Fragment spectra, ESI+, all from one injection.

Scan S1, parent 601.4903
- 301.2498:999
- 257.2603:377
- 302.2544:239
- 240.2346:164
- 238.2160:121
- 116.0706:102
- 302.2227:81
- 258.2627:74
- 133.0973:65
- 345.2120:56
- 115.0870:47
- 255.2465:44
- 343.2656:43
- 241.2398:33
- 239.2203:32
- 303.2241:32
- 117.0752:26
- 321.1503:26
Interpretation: The ion at 301.2498 would be the monomer if this is a proton-bound dimer. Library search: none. No formula scored well. By mass alone: 133.0973 C5H13N2O2+, 116.0706 C5H10NO2+. Observed at 5.2 min.

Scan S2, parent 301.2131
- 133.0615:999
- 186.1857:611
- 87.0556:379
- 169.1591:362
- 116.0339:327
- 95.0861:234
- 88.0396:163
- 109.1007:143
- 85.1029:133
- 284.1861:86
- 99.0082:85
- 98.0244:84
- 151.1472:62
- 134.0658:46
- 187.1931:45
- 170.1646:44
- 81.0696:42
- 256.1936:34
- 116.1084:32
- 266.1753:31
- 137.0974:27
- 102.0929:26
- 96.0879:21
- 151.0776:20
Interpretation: Tentatively the lipid FA 11:0 amide of asparagine (C15H28N2O4, [M+H]+). Confidence 0.51. Observed at 5.7 min.
Assigned peaks: 284.1861 C15H26NO4+ | 186.1857 C11H24NO+ | 169.1591 C11H21O+ | 133.0615 C4H9N2O3+ | 116.0339 C4H6NO3+ | 109.1007 C8H13+ | 99.0082 C4H3O3+ | 98.0244 C4H4NO2+ | 95.0861 C7H11+ | 88.0396 C3H6NO2+ | 87.0556 C3H7N2O+ | 81.0696 C6H9+

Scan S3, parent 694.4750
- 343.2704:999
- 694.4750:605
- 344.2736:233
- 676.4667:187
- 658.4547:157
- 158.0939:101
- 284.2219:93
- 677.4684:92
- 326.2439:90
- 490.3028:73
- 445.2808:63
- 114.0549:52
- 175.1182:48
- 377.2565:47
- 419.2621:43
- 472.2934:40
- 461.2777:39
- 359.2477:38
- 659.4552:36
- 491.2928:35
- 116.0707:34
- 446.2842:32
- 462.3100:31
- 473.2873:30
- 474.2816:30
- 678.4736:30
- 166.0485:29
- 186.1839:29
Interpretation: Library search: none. No formula scored well. Mass differences fit 2 H2O to 658.4547. By mass alone: 114.0549 C5H8NO2+. Observed at 6.7 min.

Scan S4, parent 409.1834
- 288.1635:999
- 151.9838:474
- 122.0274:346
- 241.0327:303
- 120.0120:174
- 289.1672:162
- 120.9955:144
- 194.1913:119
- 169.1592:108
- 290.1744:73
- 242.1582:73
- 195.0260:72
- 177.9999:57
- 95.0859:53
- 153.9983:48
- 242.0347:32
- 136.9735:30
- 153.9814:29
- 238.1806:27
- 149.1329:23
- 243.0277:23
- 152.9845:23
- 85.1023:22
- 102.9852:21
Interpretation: Likely CCCCCCCCCCC(=O)NC(CSSCC(N)C(=O)O)C(=O)O or a close isomer (C17H32N2O5S2, [M+H]+). Confidence 0.73. Observed at 5.3 min.
Assigned peaks: 288.1635 C14H26NO3S+ | 242.1582 C13H24NOS+ | 241.0327 C6H13N2O4S2+ | 194.1913 C13H24N+ | 177.9999 C5H8NO2S2+ | 169.1592 C11H21O+ | 151.9838 C3H6NO2S2+ | 122.0274 C3H8NO2S+ | 120.9955 C3H5O3S+ | 120.0120 C3H6NO2S+ | 95.0859 C7H11+
Structure candidates for C17H32N2O5S2 [M+H]+, most likely first: 73% CCCCCCCCCCC(=O)NC(CSSCC(N)C(=O)O)C(=O)O | 27% none of these

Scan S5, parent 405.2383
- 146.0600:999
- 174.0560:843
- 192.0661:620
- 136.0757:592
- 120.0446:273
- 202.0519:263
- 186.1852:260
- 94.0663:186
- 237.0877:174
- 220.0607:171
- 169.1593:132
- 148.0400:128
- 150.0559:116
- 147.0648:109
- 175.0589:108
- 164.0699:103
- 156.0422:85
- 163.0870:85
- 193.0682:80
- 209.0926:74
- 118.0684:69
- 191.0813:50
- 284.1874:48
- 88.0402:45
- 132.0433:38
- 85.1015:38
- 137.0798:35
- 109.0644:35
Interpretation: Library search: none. No formula scored well. By mass alone: 169.1593 C11H21O+, 136.0757 C8H10NO+. Observed at 6.7 min.

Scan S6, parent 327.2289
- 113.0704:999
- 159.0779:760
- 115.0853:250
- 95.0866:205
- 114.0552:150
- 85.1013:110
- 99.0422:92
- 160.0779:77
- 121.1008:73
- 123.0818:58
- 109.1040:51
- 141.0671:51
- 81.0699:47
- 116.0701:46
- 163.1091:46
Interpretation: Ion formula probably C17H31N2O4+. Confidence 0.66. Observed at 5.7 min.
Assigned peaks: 163.1091 C6H15N2O3+ | 159.0779 C6H11N2O3+ | 141.0671 C6H9N2O2+ | 121.1008 C9H13+ | 116.0701 C5H10NO2+ | 114.0552 C5H8NO2+ | 113.0704 C5H9N2O+ | 95.0866 C7H11+ | 85.1013 C6H13+ | 81.0699 C6H9+

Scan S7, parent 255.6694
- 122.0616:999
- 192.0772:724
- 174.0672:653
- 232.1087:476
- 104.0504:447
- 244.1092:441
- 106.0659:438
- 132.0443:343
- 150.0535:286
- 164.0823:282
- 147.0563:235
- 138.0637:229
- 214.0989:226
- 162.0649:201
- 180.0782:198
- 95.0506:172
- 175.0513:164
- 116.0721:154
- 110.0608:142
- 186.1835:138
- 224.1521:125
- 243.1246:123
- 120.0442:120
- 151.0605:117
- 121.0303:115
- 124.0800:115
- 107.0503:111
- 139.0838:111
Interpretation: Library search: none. No formula scored well. Observed at 4.8 min.

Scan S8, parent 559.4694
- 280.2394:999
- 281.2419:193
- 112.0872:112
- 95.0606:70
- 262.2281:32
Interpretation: The ion at 280.2394 would be the monomer if this is a proton-bound dimer. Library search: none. No formula scored well. By mass alone: 112.0872 C5H10N3+, 95.0606 C5H7N2+. Observed at 5.2 min.

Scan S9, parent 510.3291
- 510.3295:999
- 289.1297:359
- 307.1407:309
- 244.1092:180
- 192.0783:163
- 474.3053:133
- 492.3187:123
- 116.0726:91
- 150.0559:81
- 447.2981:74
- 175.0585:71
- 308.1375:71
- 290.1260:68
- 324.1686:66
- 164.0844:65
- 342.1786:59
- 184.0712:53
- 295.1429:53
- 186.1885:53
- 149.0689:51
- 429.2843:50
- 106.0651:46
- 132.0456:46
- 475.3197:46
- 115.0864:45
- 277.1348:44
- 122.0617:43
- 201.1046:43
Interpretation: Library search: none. No formula scored well. Mass differences fit H2O to 492.3187. By mass alone: 106.0651 C7H8N+. Observed at 4.8 min.

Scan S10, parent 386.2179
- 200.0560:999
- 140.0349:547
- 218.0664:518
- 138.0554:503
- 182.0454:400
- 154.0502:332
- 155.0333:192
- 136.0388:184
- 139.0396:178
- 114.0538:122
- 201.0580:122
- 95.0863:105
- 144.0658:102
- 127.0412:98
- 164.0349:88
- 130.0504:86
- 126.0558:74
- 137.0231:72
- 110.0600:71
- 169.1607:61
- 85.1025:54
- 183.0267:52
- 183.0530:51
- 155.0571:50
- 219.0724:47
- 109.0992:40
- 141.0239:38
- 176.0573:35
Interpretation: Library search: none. Tentative formulas, best first: C19H32NO7+ (77% of fragment height). By mass alone: 154.0502 C7H8NO3+, 144.0658 C6H10NO3+, 140.0349 C6H6NO3+, 139.0396 C7H7O3+, 138.0554 C7H8NO2+, 130.0504 C5H8NO3+, 126.0558 C6H8NO2+, 110.0600 C6H8NO+, 95.0863 C7H11+. Observed at 5.9 min.

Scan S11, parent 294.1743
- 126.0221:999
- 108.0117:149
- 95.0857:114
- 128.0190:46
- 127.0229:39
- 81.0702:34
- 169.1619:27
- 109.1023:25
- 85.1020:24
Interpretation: Tentatively the lipid FA 11:0 amide of taurine (C13H27NO4S, [M+H]+). Confidence 0.78. Observed at 5.6 min.
Assigned peaks: 126.0221 C2H8NO3S+ | 108.0117 C2H6NO2S+ | 95.0857 C7H11+

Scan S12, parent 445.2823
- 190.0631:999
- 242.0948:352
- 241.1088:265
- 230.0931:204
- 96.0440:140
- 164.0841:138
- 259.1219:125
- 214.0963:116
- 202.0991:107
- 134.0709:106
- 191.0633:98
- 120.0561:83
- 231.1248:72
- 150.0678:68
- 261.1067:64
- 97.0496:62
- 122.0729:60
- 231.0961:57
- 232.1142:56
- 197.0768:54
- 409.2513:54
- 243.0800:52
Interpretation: Ion formula probably C24H37N4O4+. Confidence 0.56. Observed at 5.1 min.
Assigned peaks: 259.1219 C15H17NO3+• | 242.0948 C15H14O3+• | 241.1088 C13H13N4O+ | 231.1248 C12H15N4O+ | 230.0931 C12H12N3O2+ | 214.0963 C9H14N2O4+• | 202.0991 C13H14O2+• | 190.0631 C11H10O3+• | 164.0841 C10H12O2+• | 134.0709 C7H8N3+ | 120.0561 C6H6N3+ | 96.0440 C5H6NO+

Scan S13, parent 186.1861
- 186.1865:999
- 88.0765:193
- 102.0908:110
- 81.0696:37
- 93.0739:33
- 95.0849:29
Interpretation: Ion formula probably C11H24NO+. The call may need more than this one scan. Confidence 0.75. Observed at 6.4 min.
Assigned peaks: 186.1865 precursor | 102.0908 C5H12NO+ | 95.0849 C7H11+ | 88.0765 C4H10NO+ | 81.0696 C6H9+
Structure candidates for C11H23NO [M+H]+, most likely first: 31% undecanamide, CCCCCCCCCCC(N)=O | 69% none of these

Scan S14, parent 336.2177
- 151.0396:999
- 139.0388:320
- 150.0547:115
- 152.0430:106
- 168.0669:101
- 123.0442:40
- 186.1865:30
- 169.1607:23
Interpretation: Ion formula probably C19H30NO4+. Confidence 0.63. Observed at 6.7 min.
Assigned peaks: 168.0669 C8H10NO3+ | 151.0396 C8H7O3+ | 150.0547 C8H8NO2+ | 139.0388 C7H7O3+

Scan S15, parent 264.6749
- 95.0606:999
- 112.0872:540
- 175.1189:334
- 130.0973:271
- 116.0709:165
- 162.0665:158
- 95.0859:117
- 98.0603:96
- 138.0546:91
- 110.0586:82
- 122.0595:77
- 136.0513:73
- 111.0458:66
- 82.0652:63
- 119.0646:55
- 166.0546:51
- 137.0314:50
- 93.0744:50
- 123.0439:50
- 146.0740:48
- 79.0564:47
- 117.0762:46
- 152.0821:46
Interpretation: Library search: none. No formula scored well. Observed at 4.9 min.

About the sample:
MS platform: maXis
Method: LC-MS/MS positive mode, maXis Q-ToF
Material: synthetic N-acyl amide mixture from C11:0 fatty acid
Run type: standard
Title: Synthetic mixtures of acyl amides
